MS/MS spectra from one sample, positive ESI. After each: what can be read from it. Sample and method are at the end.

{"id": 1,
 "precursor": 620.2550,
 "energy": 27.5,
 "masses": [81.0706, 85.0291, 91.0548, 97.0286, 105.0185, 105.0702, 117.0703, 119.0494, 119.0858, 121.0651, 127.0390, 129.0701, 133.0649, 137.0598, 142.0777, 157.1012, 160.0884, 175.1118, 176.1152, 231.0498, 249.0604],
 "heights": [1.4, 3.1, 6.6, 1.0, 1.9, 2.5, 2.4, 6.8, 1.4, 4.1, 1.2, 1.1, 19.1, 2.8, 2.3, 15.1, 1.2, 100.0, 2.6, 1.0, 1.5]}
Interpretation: Ranked ion formulas (unconfirmed): C27H42NO15+ 0.89. Top candidate: [M+NH4]+ of C27H38O15. Under C27H42NO15+: fragment formulas: 175.1118 C12H15O+, 157.1012 C12H13+, 133.0649 C9H9O+, 121.0651 C8H9O+, 119.0494 C8H7O+, 91.0548 C7H7+. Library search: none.

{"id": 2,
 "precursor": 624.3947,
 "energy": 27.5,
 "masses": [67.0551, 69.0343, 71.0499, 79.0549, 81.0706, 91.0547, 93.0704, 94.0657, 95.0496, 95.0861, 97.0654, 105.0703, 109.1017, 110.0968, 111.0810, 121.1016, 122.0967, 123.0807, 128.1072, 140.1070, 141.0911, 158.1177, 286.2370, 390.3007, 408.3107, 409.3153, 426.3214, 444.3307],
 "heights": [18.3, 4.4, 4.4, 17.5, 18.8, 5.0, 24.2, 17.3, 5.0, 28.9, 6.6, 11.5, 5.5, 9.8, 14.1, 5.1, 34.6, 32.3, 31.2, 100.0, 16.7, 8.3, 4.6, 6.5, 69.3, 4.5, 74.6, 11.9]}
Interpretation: Ion formula probably C30H58NO12+. (p = 0.78).
Fragment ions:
  m/z 444.3307 C24H46NO6+
  m/z 426.3214 C24H44NO5+
  m/z 286.2370 C16H32NO3+
  m/z 158.1177 C8H16NO2+
  m/z 141.0911 C8H13O2+
  m/z 140.1070 C8H14NO+
  m/z 128.1072 C7H14NO+
  m/z 123.0807 C8H11O+
  m/z 122.0967 C8H12N+
  m/z 121.1016 C9H13+
  m/z 111.0810 C7H11O+
  m/z 110.0968 C7H12N+
  m/z 109.1017 C8H13+
  m/z 105.0703 C8H9+
  m/z 97.0654 C6H9O+
  m/z 95.0861 C7H11+
  m/z 95.0496 C6H7O+
  m/z 94.0657 C6H8N+
  m/z 93.0704 C7H9+
  m/z 91.0547 C7H7+
  m/z 81.0706 C6H9+
  m/z 79.0549 C6H7+
  m/z 71.0499 C4H7O+
  m/z 69.0343 C4H5O+
  m/z 67.0551 C5H7+

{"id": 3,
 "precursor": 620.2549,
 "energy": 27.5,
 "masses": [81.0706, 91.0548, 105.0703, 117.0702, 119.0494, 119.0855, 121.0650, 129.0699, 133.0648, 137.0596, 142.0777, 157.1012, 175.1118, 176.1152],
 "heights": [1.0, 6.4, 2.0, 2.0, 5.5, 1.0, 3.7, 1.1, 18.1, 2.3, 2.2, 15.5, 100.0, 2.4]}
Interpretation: Ranked ion formulas (unconfirmed): C27H42NO15+ 0.88. Top candidate: [M+NH4]+ of C27H38O15. Under C27H42NO15+: main product ions: 175.1118 C12H15O+, 157.1012 C12H13+, 133.0648 C9H9O+, 119.0494 C8H7O+, 91.0548 C7H7+. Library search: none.

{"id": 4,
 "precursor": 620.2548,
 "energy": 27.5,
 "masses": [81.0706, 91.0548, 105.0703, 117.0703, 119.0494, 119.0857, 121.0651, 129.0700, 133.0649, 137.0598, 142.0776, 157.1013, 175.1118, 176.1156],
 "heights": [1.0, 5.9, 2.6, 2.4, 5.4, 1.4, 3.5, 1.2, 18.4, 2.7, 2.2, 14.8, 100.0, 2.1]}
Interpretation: Ranked ion formulas (unconfirmed): C27H42NO15+ 0.88. Top candidate: [M+NH4]+ of C27H38O15. Under C27H42NO15+: fragments: 175.1118 C12H15O+, 157.1013 C12H13+, 133.0649 C9H9O+, 119.0494 C8H7O+, 91.0548 C7H7+. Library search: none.

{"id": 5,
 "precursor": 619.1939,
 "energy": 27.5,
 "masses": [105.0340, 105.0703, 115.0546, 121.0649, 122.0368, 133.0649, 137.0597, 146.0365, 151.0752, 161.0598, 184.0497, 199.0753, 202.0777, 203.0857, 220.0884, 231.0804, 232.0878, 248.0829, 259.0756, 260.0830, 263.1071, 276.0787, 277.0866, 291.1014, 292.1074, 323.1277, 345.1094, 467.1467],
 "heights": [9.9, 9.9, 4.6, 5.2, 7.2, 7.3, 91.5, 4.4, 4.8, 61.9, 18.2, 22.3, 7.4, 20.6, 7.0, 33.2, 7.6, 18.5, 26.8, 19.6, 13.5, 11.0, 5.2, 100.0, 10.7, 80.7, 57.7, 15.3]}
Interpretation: Ion C35H32NaO9+, likely [M+Na]+ of C35H32O9; structure open. (p = 0.79).
Fragment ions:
  m/z 467.1467 C27H24NaO6+
  m/z 345.1094 C20H18NaO4+
  m/z 323.1277 C20H19O4+
  m/z 291.1014 C19H15O3+
  m/z 277.0866 C18H13O3+
  m/z 276.0787 C18H12O3+•
  m/z 263.1071 C18H15O2+
  m/z 260.0830 C18H12O2+•
  m/z 259.0756 C18H11O2+
  m/z 248.0829 C17H12O2+•
  m/z 231.0804 C17H11O+
  m/z 203.0857 C16H11+
  m/z 199.0753 C13H11O2+
  m/z 184.0497 C10H9NaO2+•
  m/z 161.0598 C10H9O2+
  m/z 151.0752 C9H11O2+
  m/z 137.0597 C8H9O2+
  m/z 133.0649 C9H9O+
  m/z 121.0649 C8H9O+
  m/z 115.0546 C9H7+
  m/z 105.0703 C8H9+
  m/z 105.0340 C7H5O+

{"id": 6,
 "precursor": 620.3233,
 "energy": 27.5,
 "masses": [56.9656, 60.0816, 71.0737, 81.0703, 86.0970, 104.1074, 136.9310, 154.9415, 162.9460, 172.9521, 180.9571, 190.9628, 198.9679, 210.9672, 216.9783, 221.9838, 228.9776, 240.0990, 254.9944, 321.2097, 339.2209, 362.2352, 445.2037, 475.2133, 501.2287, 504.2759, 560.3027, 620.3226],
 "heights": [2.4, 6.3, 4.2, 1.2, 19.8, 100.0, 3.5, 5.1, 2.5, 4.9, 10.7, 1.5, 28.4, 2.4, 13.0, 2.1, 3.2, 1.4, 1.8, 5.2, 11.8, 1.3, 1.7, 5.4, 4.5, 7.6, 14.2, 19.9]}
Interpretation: Mass differences fit C2H4O2 to 560.3027. Small ions: 104.1074 C5H14NO+, 86.0970 C5H12N+. Commonly read as 104.1074 (choline), 86.0970 (leucine or isoleucine immonium), though other structures fit. No formula scored well. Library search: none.

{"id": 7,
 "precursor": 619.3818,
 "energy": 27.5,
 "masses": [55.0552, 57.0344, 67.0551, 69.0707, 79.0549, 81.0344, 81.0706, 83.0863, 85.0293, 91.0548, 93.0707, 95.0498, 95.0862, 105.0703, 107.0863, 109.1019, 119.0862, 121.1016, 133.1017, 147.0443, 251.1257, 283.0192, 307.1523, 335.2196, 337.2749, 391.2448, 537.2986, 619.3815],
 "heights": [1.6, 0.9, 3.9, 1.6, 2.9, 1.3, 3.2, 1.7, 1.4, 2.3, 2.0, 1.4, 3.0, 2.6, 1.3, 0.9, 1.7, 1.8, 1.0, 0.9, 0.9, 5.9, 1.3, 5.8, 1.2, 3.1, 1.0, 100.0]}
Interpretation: Ion C33H56NaO9+, likely [M+Na]+ of C33H56O9; structure open. (p = 0.76).
Fragment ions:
  m/z 619.3815 precursor
  m/z 391.2448 C21H36NaO5+
  m/z 337.2749 C21H37O3+
  m/z 335.2196 C18H32NaO4+
  m/z 307.1523 C15H24NaO5+
  m/z 251.1257 C12H20NaO4+
  m/z 147.0443 C9H7O2+
  m/z 133.1017 C10H13+
  m/z 121.1016 C9H13+
  m/z 119.0862 C9H11+
  m/z 109.1019 C8H13+
  m/z 107.0863 C8H11+
  m/z 105.0703 C8H9+
  m/z 95.0862 C7H11+
  m/z 95.0498 C6H7O+
  m/z 93.0707 C7H9+
  m/z 91.0548 C7H7+
  m/z 85.0293 C4H5O2+
  m/z 83.0863 C6H11+
  m/z 81.0706 C6H9+
  m/z 81.0344 C5H5O+
  m/z 79.0549 C6H7+
  m/z 69.0707 C5H9+
  m/z 67.0551 C5H7+
  m/z 57.0344 C3H5O+
  m/z 55.0552 C4H7+

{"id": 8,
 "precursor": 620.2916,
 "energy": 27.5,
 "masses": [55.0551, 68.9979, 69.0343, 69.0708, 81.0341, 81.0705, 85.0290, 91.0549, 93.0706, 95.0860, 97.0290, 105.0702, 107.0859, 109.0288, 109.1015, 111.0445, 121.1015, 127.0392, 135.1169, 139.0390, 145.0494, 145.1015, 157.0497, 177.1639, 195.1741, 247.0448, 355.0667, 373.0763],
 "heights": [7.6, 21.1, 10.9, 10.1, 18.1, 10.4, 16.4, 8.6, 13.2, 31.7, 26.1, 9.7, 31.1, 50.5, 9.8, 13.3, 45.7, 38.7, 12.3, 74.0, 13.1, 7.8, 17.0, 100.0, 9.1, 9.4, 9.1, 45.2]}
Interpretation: Ion formula probably C28H46NO14+. (p = 0.65).
Fragment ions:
  m/z 373.0763 C15H17O11+
  m/z 247.0448 C9H11O8+
  m/z 195.1741 C13H23O+
  m/z 177.1639 C13H21+
  m/z 157.0497 C7H9O4+
  m/z 145.1015 C11H13+
  m/z 145.0494 C6H9O4+
  m/z 139.0390 C7H7O3+
  m/z 135.1169 C10H15+
  m/z 127.0392 C6H7O3+
  m/z 121.1015 C9H13+
  m/z 111.0445 C6H7O2+
  m/z 109.1015 C8H13+
  m/z 109.0288 C6H5O2+
  m/z 107.0859 C8H11+
  m/z 105.0702 C8H9+
  m/z 97.0290 C5H5O2+
  m/z 95.0860 C7H11+
  m/z 93.0706 C7H9+
  m/z 91.0549 C7H7+
  m/z 85.0290 C4H5O2+
  m/z 81.0705 C6H9+
  m/z 81.0341 C5H5O+
  m/z 69.0708 C5H9+
  m/z 69.0343 C4H5O+
  m/z 68.9979 C3HO2+
  m/z 55.0551 C4H7+

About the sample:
Source given for the study: Stemona japonica
Mass spectrometer: Q Exactive
Title: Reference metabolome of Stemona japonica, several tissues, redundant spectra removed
